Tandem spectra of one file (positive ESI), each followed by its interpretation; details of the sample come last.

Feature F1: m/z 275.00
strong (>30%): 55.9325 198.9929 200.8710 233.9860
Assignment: Likely inorganic or metal-containing ion. This scan alone may not settle the call. It comes off at 399 s.

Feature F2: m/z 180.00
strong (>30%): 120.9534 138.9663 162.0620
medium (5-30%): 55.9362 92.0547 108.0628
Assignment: Likely inorganic or metal-containing ion. This scan alone may not settle the call. It comes off at 398 s.

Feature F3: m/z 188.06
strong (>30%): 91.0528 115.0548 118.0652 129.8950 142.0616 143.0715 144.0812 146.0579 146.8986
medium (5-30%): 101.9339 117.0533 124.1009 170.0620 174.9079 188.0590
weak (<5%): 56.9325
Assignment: Likely inorganic or metal-containing ion. This scan alone may not settle the call. It comes off at 399 s.

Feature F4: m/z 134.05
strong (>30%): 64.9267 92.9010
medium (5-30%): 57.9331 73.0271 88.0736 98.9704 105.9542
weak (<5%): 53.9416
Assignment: Likely inorganic or metal-containing ion. It comes off at 400 s.

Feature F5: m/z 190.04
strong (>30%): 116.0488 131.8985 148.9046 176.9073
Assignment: Likely inorganic or metal-containing ion. This scan alone may not settle the call. It comes off at 399 s.

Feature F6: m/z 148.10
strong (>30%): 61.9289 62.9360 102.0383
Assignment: Likely inorganic or metal-containing ion. This scan alone may not settle the call. It comes off at 400 s.

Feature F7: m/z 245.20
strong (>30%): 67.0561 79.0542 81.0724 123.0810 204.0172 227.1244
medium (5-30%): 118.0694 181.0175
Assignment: Likely inorganic or metal-containing ion. This scan alone may not settle the call. It comes off at 399 s.

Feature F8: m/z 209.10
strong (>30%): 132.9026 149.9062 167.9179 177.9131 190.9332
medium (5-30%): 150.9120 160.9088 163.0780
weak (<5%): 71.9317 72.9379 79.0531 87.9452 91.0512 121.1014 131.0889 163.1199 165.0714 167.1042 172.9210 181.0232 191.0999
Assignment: Likely inorganic or metal-containing ion. It comes off at 398 s.

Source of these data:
Organism or sample type: Mus musculus
Mass spectrometer: ABI Sciex 5600 TripleTOF
Treatment: none (chow diet)
Material: serum
Genotype: Ahr heterozygous (Ahr+/-)
This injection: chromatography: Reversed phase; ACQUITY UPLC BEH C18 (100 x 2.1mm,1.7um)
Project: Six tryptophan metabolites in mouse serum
